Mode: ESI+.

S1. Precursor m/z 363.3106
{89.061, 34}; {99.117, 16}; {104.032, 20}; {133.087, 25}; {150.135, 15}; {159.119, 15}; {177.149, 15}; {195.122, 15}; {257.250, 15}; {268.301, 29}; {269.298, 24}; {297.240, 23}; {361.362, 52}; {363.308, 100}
Best ion formula, uncertain: C20H43O5+. A better scan would help confirm this. Some main peaks are unassigned, so the spectrum may be mixed. RT = 6.9 min

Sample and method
Source: Homo sapiens
Mass spectrometer: maXis
Study design: Skin molecules were sampled by swabbing the hands of volunteers and their mobile phones to test whether traces of a person can be detected on objects. Runs cover several hand samples per volunteer plus one phone sample.
Method: C18 reverse phase, ESI positive, maXis
Material: hand skin swab
Clinical group: healthy
Extract: ethanol-water (1:1)
Study: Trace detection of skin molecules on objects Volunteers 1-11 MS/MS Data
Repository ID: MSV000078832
